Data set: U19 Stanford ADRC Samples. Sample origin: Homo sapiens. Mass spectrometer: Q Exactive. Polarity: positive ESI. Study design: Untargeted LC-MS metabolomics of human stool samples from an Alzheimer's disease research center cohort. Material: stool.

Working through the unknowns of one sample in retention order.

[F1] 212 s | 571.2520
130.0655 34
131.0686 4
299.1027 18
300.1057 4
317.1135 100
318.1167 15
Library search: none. Candidate ion formulas, none certain: C26H39N2O12+ (score 0.08, explains 94%). Small ions: 130.0655 C9H8N+. Often a marker: 130.0655 (indole methylene); isomers are possible.

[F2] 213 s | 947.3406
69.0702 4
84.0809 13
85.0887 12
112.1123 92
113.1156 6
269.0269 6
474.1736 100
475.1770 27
Likely raloxifene, O=C(c1ccc(OCCN2CCCCC2)cc1)c1c(-c2ccc(O)cc2)sc2cc(O)ccc12 (C28H27NO4S, [2M+H]+). This ion alone may not settle the call.
Peak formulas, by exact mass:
- 84.0809 C5H10N+ tetrahydropyridinium (piperidine type)
- 112.1123 C7H14N+ (*CCN1CCCCC1)
- 474.1736 C28H28NO4S+

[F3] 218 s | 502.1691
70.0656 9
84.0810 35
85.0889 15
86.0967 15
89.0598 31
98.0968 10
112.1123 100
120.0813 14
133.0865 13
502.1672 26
Best ion formula, uncertain: C29H28NO5S+.
Peak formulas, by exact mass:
- 70.0656 C4H8N+
- 84.0810 C5H10N+
- 86.0967 C5H12N+
- 98.0968 C6H12N+
- 112.1123 C7H14N+
- 120.0813 C8H10N+
- 502.1672 precursor
Candidates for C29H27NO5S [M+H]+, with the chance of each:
- O=C(O)c1ccc(-c2sc3cc(O)ccc3c2C(=O)c2ccc(OCCN3CCCCC3)cc2)cc1, p=21%
- O=C(O)c1ccc2c(C(=O)c3ccc(OCCN4CCCCC4)cc3)c(-c3ccc(O)cc3)sc2c1, p=19%
- not listed, p=60%
